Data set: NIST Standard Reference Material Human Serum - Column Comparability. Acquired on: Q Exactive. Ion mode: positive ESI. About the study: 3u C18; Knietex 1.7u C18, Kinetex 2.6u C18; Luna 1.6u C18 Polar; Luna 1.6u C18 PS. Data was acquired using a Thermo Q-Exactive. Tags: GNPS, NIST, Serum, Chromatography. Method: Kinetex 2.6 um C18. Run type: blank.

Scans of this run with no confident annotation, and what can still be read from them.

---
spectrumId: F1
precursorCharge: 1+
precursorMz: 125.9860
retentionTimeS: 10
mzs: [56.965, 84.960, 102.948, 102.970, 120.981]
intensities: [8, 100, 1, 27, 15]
Likely calcium adduct ion: CaC3H4NO2+. Estimated probability 0.65.

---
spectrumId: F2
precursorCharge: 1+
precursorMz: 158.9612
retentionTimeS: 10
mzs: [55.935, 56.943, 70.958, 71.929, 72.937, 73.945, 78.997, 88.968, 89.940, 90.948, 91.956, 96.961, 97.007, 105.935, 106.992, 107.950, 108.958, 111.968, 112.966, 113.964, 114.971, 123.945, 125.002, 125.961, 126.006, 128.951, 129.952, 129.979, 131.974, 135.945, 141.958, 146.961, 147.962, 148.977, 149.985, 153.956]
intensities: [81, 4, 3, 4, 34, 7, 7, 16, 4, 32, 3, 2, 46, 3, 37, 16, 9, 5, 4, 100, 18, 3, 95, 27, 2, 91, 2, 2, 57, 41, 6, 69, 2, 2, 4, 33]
Reads as inorganic or metal-containing ion. Estimated probability 0.80.

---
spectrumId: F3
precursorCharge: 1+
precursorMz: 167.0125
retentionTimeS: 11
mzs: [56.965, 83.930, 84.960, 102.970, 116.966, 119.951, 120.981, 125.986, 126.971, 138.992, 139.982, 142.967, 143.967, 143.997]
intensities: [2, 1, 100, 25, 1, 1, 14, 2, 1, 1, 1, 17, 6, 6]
Likely calcium adduct ion: CaC5H7N2O2+. Estimated probability 0.86.

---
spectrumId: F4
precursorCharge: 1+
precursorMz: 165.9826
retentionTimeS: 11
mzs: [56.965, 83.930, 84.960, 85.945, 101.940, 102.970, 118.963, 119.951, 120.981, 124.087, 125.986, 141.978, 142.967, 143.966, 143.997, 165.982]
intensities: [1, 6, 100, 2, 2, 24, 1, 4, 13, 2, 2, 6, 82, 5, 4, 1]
Reads as inorganic or metal-containing ion. Estimated probability 0.80.

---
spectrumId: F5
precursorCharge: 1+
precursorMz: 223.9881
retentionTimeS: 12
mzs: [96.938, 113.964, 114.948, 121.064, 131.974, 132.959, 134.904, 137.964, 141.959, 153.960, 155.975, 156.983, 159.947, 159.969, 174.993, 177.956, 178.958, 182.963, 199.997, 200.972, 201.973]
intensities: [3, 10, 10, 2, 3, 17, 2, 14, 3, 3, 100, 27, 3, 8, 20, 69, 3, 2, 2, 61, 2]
Reads as inorganic or metal-containing ion. Estimated probability 0.80.

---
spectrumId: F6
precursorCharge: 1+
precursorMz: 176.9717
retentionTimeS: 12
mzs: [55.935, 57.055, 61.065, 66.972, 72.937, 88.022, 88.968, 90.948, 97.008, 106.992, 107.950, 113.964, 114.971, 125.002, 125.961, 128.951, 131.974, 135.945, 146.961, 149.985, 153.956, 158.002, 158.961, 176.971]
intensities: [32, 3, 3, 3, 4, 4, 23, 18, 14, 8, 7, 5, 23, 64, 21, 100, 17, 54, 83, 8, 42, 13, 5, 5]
Reads as inorganic or metal-containing ion. Estimated probability 0.80.

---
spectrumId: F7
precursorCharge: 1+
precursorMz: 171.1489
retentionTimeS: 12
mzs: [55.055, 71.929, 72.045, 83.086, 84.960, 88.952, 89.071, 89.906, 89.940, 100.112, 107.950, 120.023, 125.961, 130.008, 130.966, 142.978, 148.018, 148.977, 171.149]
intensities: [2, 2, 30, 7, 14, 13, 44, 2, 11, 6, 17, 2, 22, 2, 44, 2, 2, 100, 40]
Tentative composition C9H19N2O+. Much of the strong signal is not assigned to this ion.

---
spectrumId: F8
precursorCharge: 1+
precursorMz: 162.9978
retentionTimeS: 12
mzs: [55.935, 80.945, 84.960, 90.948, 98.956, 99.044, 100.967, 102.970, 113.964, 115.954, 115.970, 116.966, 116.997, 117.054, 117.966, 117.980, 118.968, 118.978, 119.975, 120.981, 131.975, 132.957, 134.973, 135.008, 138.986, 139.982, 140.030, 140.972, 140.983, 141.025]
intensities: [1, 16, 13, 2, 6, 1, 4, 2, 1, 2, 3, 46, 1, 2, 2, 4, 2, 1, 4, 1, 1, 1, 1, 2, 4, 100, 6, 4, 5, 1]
Reads as inorganic or metal-containing ion. Estimated probability 0.80.

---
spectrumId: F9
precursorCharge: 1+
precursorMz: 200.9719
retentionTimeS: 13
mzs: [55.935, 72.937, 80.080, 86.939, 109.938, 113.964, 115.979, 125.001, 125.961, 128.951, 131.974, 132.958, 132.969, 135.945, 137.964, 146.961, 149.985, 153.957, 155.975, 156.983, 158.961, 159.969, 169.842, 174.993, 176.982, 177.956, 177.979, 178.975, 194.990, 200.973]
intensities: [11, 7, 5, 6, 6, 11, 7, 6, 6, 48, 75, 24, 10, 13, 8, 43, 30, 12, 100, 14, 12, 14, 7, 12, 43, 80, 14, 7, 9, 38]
Precursor loses C2H2O to 158.961, CO2 to 156.983. No confident formula. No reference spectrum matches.

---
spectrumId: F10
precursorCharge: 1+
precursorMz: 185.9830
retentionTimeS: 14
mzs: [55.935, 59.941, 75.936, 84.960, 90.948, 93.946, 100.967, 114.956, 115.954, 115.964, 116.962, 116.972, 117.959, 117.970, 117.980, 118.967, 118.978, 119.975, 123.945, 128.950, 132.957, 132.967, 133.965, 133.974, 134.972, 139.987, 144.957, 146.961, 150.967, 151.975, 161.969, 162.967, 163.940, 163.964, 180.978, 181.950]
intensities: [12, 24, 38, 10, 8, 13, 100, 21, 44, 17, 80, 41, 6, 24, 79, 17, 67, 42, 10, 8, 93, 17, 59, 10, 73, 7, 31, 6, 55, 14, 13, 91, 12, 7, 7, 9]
Reads as inorganic or metal-containing ion. Estimated probability 0.80.

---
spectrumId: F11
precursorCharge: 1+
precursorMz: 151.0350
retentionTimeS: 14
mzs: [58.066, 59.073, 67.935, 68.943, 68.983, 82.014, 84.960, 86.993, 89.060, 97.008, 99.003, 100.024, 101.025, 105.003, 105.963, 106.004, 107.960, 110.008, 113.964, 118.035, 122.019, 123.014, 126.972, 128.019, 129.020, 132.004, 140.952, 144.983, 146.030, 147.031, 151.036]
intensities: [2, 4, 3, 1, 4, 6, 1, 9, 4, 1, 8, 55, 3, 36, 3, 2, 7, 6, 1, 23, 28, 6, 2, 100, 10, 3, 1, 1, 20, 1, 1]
Likely magnesium adduct ion: MgC5H7N2O2+. Estimated probability 0.69.

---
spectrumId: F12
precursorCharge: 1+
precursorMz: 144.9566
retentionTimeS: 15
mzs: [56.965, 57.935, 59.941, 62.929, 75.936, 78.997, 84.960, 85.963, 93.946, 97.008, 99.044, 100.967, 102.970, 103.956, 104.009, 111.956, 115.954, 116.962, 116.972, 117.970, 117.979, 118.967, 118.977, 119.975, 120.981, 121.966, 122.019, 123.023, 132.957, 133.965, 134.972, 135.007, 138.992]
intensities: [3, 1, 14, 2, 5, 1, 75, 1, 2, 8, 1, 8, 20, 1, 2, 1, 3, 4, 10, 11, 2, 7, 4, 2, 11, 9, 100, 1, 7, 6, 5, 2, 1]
Reads as inorganic or metal-containing ion. Estimated probability 0.80.

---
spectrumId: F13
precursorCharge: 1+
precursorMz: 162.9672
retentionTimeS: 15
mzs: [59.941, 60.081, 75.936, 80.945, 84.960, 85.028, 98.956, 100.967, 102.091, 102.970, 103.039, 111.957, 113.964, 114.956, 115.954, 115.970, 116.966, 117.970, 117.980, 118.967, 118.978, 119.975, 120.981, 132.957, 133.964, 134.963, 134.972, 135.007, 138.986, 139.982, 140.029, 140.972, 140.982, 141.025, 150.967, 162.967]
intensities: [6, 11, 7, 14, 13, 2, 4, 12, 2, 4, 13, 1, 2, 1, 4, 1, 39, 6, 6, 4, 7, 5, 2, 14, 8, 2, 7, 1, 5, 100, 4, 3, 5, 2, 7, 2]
Reads as inorganic or metal-containing ion. Estimated probability 0.80.

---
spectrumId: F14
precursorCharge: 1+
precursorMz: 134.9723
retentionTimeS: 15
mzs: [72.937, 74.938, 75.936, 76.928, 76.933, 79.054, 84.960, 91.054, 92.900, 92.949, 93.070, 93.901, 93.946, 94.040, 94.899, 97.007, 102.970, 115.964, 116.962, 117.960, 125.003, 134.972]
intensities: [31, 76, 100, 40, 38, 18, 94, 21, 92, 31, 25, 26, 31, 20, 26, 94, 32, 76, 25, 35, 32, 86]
Reads as inorganic or metal-containing ion. Estimated probability 0.80.

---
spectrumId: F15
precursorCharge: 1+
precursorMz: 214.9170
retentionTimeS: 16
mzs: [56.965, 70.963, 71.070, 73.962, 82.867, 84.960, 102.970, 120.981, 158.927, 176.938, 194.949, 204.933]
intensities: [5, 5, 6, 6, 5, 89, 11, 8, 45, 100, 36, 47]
Reads as inorganic or metal-containing ion. Estimated probability 0.80.

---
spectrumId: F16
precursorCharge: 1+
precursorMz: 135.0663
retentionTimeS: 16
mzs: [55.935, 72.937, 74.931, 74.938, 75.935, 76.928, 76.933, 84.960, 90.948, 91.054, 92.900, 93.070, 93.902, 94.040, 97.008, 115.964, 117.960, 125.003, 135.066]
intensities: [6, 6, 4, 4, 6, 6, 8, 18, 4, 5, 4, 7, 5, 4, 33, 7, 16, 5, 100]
Tentative composition C6H7N4+. This spectrum alone may not be enough to confirm it.
